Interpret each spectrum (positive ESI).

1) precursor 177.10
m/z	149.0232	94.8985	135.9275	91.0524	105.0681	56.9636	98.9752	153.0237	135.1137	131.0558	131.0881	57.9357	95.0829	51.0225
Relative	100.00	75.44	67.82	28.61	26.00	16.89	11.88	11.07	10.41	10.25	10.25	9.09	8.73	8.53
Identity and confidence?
Fragments with one fitting formula: 51.0225 C4H3+. Observed at 13.2 min.

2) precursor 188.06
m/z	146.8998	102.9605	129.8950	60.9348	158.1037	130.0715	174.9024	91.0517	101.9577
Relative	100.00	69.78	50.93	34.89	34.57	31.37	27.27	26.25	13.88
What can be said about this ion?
Reads as inorganic or metal-containing ion. (p = 0.80). Observed at 13.2 min.

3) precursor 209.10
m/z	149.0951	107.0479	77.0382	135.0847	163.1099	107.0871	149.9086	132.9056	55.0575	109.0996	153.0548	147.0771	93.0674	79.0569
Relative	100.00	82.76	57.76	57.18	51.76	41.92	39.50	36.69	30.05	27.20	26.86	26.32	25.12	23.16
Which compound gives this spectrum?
Reads as inorganic or metal-containing ion. A better scan would help confirm this. (p = 0.78). Observed at 13.2 min.

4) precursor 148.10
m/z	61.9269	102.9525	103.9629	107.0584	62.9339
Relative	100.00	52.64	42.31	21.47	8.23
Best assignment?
Reads as inorganic or metal-containing ion. A better scan would help confirm this. (p = 0.78). Observed at 13.2 min.

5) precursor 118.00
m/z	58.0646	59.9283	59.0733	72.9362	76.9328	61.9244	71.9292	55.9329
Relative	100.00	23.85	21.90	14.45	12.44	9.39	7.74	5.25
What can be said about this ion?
Reads as inorganic or metal-containing ion. A better scan would help confirm this. (p = 0.78). Observed at 13.2 min.

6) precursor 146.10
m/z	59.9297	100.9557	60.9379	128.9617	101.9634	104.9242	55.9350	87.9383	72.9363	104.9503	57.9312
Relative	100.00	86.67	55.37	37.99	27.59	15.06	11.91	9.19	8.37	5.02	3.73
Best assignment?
Reads as inorganic or metal-containing ion. (p = 0.80). Observed at 13.1 min.

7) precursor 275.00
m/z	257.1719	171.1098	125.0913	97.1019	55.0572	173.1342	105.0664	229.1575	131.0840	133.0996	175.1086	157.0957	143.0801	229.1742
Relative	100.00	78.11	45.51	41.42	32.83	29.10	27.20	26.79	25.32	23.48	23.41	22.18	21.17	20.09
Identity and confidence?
Unknown. Observed at 13.2 min.

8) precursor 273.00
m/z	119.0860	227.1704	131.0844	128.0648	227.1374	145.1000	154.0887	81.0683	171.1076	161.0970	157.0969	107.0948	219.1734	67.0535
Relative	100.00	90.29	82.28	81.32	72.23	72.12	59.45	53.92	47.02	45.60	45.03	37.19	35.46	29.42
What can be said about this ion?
Reads as inorganic or metal-containing ion. A better scan would help confirm this. (p = 0.78). Observed at 13.2 min.

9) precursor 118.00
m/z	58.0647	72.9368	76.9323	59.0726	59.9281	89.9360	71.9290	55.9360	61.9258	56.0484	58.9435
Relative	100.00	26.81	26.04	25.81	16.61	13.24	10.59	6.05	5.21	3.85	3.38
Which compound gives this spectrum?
Reads as inorganic or metal-containing ion. A better scan would help confirm this. (p = 0.78). Observed at 13.2 min.

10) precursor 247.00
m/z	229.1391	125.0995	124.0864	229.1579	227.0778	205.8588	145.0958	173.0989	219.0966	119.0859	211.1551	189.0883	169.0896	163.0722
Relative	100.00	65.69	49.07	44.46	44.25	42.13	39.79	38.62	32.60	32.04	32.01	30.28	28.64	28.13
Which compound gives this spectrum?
Unassigned. Observed at 13.2 min.

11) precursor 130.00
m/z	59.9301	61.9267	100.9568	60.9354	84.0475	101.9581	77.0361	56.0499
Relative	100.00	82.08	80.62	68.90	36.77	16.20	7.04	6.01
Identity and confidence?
Reads as inorganic or metal-containing ion. (p = 0.80). Observed at 13.2 min.

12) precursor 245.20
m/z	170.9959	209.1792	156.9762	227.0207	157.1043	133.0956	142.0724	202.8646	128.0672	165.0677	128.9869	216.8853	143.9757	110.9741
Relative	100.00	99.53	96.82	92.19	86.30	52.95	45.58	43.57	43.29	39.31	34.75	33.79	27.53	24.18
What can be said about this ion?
Reads as inorganic or metal-containing ion. A better scan would help confirm this. (p = 0.78). Observed at 13.2 min.

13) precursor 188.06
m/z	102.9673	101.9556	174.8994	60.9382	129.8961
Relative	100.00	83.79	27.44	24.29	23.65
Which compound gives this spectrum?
Reads as inorganic or metal-containing ion. A better scan would help confirm this. (p = 0.78). Observed at 13.2 min.

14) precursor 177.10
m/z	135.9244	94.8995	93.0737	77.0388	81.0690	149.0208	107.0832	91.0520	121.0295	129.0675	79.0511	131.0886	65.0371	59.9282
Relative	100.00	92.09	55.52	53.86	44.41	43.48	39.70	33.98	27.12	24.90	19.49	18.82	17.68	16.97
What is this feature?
Unassigned. Observed at 13.1 min.

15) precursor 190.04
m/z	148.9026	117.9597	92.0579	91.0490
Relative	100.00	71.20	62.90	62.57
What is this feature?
Reads as inorganic or metal-containing ion. A better scan would help confirm this. (p = 0.78). Observed at 13.2 min.

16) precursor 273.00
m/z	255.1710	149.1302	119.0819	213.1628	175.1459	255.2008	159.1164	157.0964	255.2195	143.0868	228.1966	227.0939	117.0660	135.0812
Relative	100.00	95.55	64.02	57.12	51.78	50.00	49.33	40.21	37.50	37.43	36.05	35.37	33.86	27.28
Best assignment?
Reads as inorganic or metal-containing ion. A better scan would help confirm this. (p = 0.78). Observed at 13.2 min.

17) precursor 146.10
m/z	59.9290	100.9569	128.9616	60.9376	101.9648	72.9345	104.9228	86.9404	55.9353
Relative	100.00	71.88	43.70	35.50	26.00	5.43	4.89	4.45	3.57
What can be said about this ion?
Reads as inorganic or metal-containing ion. (p = 0.80). Observed at 13.2 min.

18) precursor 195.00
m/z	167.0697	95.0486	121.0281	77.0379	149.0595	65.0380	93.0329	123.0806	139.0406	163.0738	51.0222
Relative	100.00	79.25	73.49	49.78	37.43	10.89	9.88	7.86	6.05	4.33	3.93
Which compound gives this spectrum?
Fragments with one fitting formula: 121.0281 C7H5O2+. Observed at 13.2 min.

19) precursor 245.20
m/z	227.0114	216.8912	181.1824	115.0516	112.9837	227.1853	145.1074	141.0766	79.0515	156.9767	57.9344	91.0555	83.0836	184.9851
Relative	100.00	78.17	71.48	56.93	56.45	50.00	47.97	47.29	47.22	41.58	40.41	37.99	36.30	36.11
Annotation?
Reads as inorganic or metal-containing ion. A better scan would help confirm this. (p = 0.78). Observed at 13.2 min.

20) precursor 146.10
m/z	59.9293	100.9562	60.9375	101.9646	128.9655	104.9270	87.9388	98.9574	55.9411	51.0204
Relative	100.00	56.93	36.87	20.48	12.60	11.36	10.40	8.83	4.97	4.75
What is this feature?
Reads as inorganic or metal-containing ion. (p = 0.80). Observed at 13.2 min.

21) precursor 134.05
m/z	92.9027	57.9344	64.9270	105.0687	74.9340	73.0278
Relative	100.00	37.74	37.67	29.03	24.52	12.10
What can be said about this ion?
Reads as inorganic or metal-containing ion. (p = 0.80). Observed at 13.2 min.

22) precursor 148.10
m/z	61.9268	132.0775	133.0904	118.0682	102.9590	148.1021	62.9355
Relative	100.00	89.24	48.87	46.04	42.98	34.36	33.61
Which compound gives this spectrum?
Reads as inorganic or metal-containing ion. A better scan would help confirm this. (p = 0.78). Observed at 13.2 min.

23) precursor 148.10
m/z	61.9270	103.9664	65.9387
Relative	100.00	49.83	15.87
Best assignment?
Reads as inorganic or metal-containing ion. A better scan would help confirm this. (p = 0.78). Observed at 13.1 min.

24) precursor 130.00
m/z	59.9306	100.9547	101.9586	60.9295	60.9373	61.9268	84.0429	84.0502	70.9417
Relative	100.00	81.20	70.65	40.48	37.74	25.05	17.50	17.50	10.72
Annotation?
Reads as inorganic or metal-containing ion. (p = 0.80). Observed at 13.2 min.

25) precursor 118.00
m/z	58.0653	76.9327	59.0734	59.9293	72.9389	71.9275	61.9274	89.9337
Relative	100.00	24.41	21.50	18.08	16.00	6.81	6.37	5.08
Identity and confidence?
Reads as inorganic or metal-containing ion. A better scan would help confirm this. (p = 0.78). Observed at 13.1 min.

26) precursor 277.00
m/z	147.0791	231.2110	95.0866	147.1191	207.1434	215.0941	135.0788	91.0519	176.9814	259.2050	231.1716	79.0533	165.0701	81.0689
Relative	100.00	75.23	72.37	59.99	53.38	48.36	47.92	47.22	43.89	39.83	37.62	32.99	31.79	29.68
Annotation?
Not annotated. Observed at 13.2 min.

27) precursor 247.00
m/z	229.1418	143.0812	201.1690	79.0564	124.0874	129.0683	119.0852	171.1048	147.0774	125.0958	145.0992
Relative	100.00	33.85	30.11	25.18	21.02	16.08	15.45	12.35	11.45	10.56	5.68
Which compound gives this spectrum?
Unknown. Observed at 13.2 min.

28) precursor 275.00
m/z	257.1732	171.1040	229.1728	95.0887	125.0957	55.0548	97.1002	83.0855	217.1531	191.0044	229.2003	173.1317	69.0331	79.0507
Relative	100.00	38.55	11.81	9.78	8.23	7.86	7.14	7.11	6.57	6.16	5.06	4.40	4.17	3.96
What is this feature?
Unknown. Observed at 13.2 min.

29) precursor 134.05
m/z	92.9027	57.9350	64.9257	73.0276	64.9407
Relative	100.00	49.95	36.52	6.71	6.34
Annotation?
Reads as inorganic or metal-containing ion. (p = 0.80). Observed at 13.2 min.

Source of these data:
Source: Mus musculus
Acquired on: ABI Sciex 5600 TripleTOF
Run details: material: serum; treatment: none (chow diet); genotype: Ahr knockout (Ahr-/-); chromatography: Reversed phase; ACQUITY UPLC BEH C18 (100 x 2.1mm,1.7um)
Study: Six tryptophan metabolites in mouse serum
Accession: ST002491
